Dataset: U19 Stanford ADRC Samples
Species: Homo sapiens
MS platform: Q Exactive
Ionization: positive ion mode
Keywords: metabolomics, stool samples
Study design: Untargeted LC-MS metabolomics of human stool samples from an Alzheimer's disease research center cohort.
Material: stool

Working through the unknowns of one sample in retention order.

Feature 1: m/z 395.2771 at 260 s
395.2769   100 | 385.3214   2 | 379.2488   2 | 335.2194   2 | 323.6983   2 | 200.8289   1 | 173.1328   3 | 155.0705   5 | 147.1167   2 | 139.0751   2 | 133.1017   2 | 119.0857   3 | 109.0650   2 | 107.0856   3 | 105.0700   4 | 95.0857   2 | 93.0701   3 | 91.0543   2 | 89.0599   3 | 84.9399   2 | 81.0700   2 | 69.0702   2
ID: By mass alone: 173.1328 C13H17+, 155.0705 C8H11O3+, 147.1167 C11H15+, 133.1017 C10H13+, 119.0857 C9H11+, 109.0650 C7H9O+, 107.0856 C8H11+, 105.0700 C8H9+, 95.0857 C7H11+, 93.0701 C7H9+, 91.0543 C7H7+, 89.0599 C4H9O2+, 81.0700 C6H9+, 69.0702 C5H9+. No confident formula. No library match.

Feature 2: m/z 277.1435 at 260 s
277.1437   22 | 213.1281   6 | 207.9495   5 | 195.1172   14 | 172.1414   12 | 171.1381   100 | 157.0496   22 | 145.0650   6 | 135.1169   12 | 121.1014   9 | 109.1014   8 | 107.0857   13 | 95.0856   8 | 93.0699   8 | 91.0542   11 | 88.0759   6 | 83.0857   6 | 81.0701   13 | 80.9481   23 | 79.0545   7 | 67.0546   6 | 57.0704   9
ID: Ion C16H21O4+, likely [M+H]+ of C16H20O4; structure open.

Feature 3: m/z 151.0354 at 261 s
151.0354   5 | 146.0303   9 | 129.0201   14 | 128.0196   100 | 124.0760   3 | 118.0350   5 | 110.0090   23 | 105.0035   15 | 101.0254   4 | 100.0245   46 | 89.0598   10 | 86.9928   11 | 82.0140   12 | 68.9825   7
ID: Probably not a sample metabolite as such: magnesium adduct ion, MgC5H7N2O2+. Confidence 0.79.

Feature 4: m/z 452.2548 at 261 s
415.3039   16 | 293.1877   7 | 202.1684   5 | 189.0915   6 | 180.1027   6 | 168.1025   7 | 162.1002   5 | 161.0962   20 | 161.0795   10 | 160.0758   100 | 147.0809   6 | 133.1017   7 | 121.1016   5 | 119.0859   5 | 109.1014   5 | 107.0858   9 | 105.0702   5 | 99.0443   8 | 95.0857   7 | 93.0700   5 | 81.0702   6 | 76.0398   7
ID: Best ion formula, uncertain: C26H34N3O4+. Confidence 0.59.
Annotated peaks: 76.0398 C2H6NO2+ | 81.0702 C6H9+ | 93.0700 C7H9+ | 95.0857 C7H11+ | 99.0443 C5H7O2+ | 105.0702 C8H9+ | 107.0858 C8H11+ | 109.1014 C8H13+ | 119.0859 C9H11+ | 121.1016 C9H13+ | 133.1017 C10H13+ | 147.0809 C10H11O+ | 160.0758 C10H10NO+ | 161.0962 C11H13O+ | 168.1025 C9H14NO2+ | 180.1027 C10H14NO2+ | 189.0915 C12H13O2+ | 293.1877 C16H25N2O3+

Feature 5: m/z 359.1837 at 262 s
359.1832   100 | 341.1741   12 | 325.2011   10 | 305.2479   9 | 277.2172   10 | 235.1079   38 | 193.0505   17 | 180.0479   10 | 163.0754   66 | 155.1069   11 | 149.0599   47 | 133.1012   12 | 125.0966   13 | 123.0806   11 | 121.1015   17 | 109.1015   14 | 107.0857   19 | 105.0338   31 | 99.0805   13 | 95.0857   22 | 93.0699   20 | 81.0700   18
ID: Best ion formula, uncertain: C19H28NaO5+. Confidence 0.62.
Annotated peaks: 81.0700 C6H9+ | 93.0699 C7H9+ | 95.0857 C7H11+ | 99.0805 C6H11O+ | 105.0338 C7H5O+ | 107.0857 C8H11+ | 109.1015 C8H13+ | 121.1015 C9H13+ | 123.0806 C8H11O+ | 125.0966 C8H13O+ | 133.1012 C10H13+ | 149.0599 C9H9O2+ | 155.1069 C9H15O2+ | 163.0754 C10H11O2+ | 193.0505 C10H9O4+ | 341.1741 C19H26NaO4+ | 359.1832 C19H28NaO5+ (precursor)

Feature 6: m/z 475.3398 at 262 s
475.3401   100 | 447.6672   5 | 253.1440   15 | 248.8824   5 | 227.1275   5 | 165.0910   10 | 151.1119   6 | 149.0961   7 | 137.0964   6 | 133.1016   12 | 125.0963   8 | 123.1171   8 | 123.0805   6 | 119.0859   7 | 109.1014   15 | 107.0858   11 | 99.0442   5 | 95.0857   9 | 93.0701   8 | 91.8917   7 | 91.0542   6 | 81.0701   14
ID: Ion C27H48NaO5+, likely [M+Na]+ of C27H48O5; structure open. Another ion of the same compound would help confirm this. Confidence 0.80.
Annotated peaks: 81.0701 C6H9+ | 91.0542 C7H7+ | 93.0701 C7H9+ | 95.0857 C7H11+ | 99.0442 C5H7O2+ | 107.0858 C8H11+ | 109.1014 C8H13+ | 119.0859 C9H11+ | 123.0805 C8H11O+ | 123.1171 C9H15+ | 125.0963 C8H13O+ | 133.1016 C10H13+ | 137.0964 C9H13O+ | 149.0961 C10H13O+ | 151.1119 C10H15O+ | 165.0910 C10H13O2+ | 227.1275 C12H19O4+ | 253.1440 C14H21O4+ | 475.3401 C27H48NaO5+ (precursor)

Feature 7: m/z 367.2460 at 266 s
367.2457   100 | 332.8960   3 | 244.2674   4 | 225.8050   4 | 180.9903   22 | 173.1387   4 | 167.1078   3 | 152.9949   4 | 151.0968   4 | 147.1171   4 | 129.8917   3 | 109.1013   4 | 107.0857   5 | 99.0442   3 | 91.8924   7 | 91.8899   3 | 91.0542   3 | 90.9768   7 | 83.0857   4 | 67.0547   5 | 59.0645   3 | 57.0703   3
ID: Best ion formula, uncertain: C19H36NaO5+. This scan alone may not settle the call.

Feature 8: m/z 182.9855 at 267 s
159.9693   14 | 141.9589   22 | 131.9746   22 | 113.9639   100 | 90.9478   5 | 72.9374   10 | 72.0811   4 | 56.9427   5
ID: Reads as inorganic or metal-containing ion. Confidence 0.80.

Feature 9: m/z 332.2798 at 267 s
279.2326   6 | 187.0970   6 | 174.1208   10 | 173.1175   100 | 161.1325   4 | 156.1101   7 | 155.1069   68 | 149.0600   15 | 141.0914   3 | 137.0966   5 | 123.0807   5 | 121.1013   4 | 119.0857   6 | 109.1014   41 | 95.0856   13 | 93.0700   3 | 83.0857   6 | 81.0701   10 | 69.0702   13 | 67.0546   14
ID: Ion C18H38NO4+, likely [M+NH4]+ of C18H34O4; structure open. Likely class: Fatty Acyls. Confidence 0.85.
Annotated peaks: 67.0546 C5H7+ | 69.0702 C5H9+ | 81.0701 C6H9+ | 83.0857 C6H11+ | 95.0856 C7H11+ | 109.1014 C8H13+ | 119.0857 C9H11+ | 123.0807 C8H11O+ | 137.0966 C9H13O+ | 155.1069 C9H15O2+ | 173.1175 C9H17O3+ | 279.2326 C18H31O2+

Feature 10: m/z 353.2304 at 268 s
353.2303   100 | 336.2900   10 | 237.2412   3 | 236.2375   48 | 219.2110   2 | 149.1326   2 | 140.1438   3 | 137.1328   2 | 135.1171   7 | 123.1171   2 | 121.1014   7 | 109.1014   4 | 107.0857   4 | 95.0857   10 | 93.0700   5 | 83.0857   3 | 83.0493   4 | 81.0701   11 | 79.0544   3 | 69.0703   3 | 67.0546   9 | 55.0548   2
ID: Ion C18H34NaO5+, likely [M+Na]+ of C18H34O5; structure open.

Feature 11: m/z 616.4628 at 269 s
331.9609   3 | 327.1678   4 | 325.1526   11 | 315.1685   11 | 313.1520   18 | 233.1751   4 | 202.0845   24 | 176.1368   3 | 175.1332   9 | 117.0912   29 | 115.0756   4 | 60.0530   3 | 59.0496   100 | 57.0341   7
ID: Tentatively PPG (10), CC(O)COC(C)COC(C)COC(C)COC(C)COC(C)COC(C)COC(C)COC(C)COC(C)CO (C30H62O11, [M+NH4]+). Likely class: Organooxygen compounds. Confidence 0.64.
Ranked candidates for C30H62O11 [M+NH4]+: PPG (10), CC(O)COC(C)COC(C)COC(C)COC(C)COC(C)COC(C)COC(C)COC(C)COC(C)CO (0.64) | CC(O)COC(C)COC(C)COC(C)COC(C)COCC(C)OCC(C)OCC(C)OCC(C)OCC(C)O (0.09) | not listed (0.27)
Annotated peaks: 57.0341 C3H5O+ | 59.0496 C3H7O+ | 117.0912 C6H13O2+ | 175.1332 C9H19O3+ | 315.1685 C15H25NO6+•

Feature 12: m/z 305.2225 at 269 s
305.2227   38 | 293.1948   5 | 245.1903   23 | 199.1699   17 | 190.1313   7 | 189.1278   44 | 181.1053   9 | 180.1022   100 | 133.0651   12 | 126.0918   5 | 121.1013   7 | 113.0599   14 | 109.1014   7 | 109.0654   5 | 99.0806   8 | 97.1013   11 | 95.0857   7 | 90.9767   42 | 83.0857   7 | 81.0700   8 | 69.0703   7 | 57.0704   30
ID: By mass alone: 126.0918 C7H12NO+, 121.1013 C9H13+, 113.0599 C6H9O2+, 109.1014 C8H13+, 109.0654 C7H9O+, 99.0806 C6H11O+, 97.1013 C7H13+, 95.0857 C7H11+, 83.0857 C6H11+, 81.0700 C6H9+, 69.0703 C5H9+, 57.0704 C4H9+. No confident formula. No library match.

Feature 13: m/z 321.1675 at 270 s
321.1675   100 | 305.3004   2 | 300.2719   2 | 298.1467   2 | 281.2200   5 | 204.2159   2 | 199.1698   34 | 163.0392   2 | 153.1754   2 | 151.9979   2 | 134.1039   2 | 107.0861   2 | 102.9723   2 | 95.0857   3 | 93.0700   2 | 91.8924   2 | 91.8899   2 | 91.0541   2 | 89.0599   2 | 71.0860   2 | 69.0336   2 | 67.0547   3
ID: Ion C16H26NaO5+, likely [M+Na]+ of C16H26O5; structure open. Another ion of the same compound would help confirm this. Confidence 0.89.
Annotated peaks: 67.0547 C5H7+ | 69.0336 C4H5O+ | 71.0860 C5H11+ | 89.0599 C4H9O2+ | 91.0541 C7H7+ | 93.0700 C7H9+ | 95.0857 C7H11+ | 107.0861 C8H11+ | 163.0392 C9H7O3+ | 199.1698 C12H23O2+ | 321.1675 C16H26NaO5+ (precursor)

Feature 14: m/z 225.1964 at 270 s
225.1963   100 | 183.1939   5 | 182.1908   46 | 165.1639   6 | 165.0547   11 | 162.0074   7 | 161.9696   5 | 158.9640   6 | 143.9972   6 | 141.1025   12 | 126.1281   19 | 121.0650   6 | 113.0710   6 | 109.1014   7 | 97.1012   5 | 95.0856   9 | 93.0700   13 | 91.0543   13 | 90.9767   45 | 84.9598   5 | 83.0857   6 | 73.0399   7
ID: Best ion formula, uncertain: C13H25N2O+. The call may need more than this one scan. Confidence 0.79.
Annotated peaks: 73.0399 C2H5N2O+ | 83.0857 C6H11+ | 91.0543 C7H7+ | 93.0700 C7H9+ | 95.0856 C7H11+ | 97.1012 C7H13+ | 109.1014 C8H13+ | 113.0710 C5H9N2O+ | 121.0650 C8H9O+ | 126.1281 C8H16N+ | 141.1025 C7H13N2O+ | 165.1639 C12H21+ | 182.1908 C12H24N+ | 225.1963 C13H25N2O+ (precursor)

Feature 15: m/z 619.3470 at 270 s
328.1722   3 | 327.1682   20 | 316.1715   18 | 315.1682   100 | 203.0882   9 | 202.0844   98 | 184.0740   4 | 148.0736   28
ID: Likely Stercobilinogen, CCC1C(=O)NC(Cc2[nH]c(Cc3[nH]c(CC4NC(=O)C(C)C4CC)c(C)c3CCC(=O)O)c(CCC(=O)O)c2C)C1C (C33H48N4O6, [M+Na]+). Confidence 0.77.
Ranked candidates for C33H48N4O6 [M+Na]+: Stercobilinogen, CCC1C(=O)NC(Cc2[nH]c(Cc3[nH]c(CC4NC(=O)C(C)C4CC)c(C)c3CCC(=O)O)c(CCC(=O)O)c2C)C1C (0.77) | not listed (0.23)
Annotated peaks: 148.0736 C7H11NNaO+ | 184.0740 C10H11NNaO+ | 202.0844 C10H13NNaO2+

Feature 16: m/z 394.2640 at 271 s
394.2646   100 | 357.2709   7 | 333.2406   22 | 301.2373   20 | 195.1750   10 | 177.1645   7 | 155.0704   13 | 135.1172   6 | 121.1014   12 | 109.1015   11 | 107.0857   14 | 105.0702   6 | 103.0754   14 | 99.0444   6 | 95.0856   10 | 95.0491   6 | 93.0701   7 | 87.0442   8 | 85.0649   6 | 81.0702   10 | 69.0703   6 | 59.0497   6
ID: By mass alone: 155.0704 C8H11O3+, 135.1172 C10H15+, 121.1014 C9H13+, 109.1015 C8H13+, 107.0857 C8H11+, 105.0702 C8H9+, 103.0754 C5H11O2+, 99.0444 C5H7O2+, 95.0856 C7H11+, 95.0491 C6H7O+, 93.0701 C7H9+, 87.0442 C4H7O2+, 85.0649 C5H9O+, 81.0702 C6H9+, 69.0703 C5H9+, 59.0497 C3H7O+. No confident formula. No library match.

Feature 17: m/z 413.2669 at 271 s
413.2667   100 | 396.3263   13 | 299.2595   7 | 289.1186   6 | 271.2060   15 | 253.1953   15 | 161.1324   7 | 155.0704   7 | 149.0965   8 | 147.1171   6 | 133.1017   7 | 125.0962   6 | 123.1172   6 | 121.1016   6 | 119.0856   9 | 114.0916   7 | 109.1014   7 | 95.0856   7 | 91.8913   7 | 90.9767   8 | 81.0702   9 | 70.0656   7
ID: By mass alone: 161.1324 C12H17+, 155.0704 C8H11O3+, 149.0965 C10H13O+, 147.1171 C11H15+, 133.1017 C10H13+, 125.0962 C8H13O+, 123.1172 C9H15+, 121.1016 C9H13+, 119.0856 C9H11+, 114.0916 C6H12NO+, 109.1014 C8H13+, 95.0856 C7H11+, 81.0702 C6H9+, 70.0656 C4H8N+. No confident formula. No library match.

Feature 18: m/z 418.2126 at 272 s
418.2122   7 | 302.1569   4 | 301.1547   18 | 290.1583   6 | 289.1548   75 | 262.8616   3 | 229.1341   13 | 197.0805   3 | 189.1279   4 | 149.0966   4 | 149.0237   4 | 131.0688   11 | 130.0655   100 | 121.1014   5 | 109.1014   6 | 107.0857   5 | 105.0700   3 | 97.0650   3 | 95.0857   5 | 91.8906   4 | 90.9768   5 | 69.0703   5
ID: Ion C25H28N3O3+, likely [M+H]+ of C25H27N3O3; structure open. Confidence 0.86.
Annotated peaks: 69.0703 C5H9+ | 95.0857 C7H11+ | 107.0857 C8H11+ | 109.1014 C8H13+ | 121.1014 C9H13+ | 130.0655 C9H8N+ | 189.1279 C13H17O+ | 229.1341 C14H17N2O+ | 289.1548 C16H21N2O3+ | 301.1547 C17H21N2O3+ | 418.2122 C25H28N3O3+ (precursor)

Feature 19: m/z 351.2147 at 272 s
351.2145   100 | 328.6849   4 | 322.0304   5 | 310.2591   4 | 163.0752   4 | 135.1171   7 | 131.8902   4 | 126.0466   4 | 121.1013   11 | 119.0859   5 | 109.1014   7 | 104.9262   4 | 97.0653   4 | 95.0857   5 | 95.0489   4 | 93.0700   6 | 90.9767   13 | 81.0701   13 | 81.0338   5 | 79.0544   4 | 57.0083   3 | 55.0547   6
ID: Ion C18H32NaO5+, likely [M+Na]+ of C18H32O5; structure open. Another ion of the same compound would help confirm this. Confidence 0.84.
Annotated peaks: 55.0547 C4H7+ | 79.0544 C6H7+ | 81.0338 C5H5O+ | 81.0701 C6H9+ | 93.0700 C7H9+ | 95.0489 C6H7O+ | 95.0857 C7H11+ | 97.0653 C6H9O+ | 109.1014 C8H13+ | 119.0859 C9H11+ | 121.1013 C9H13+ | 126.0466 C10H6+• | 135.1171 C10H15+ | 163.0752 C10H11O2+ | 351.2145 C18H32NaO5+ (precursor)

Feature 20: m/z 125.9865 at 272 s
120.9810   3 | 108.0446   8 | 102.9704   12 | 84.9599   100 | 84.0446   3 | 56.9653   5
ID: Probably not a sample metabolite as such: calcium adduct ion, CaC3H4NO2+. Confidence 0.65.

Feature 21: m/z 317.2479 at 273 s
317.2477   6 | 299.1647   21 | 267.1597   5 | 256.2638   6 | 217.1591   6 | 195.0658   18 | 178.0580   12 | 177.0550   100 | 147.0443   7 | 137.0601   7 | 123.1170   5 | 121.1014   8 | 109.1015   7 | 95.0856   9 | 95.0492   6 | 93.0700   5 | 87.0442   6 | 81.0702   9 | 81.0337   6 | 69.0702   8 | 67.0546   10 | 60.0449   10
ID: Best ion formula, uncertain: C21H33O2+. Much of the strong signal is not assigned to this ion.

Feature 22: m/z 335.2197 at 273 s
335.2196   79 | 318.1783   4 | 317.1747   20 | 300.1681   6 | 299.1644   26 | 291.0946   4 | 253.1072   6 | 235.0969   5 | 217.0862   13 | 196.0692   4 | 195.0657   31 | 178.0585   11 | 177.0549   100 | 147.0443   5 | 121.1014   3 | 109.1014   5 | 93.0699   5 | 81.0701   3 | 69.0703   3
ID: Best ion formula, uncertain: C18H32NaO4+.
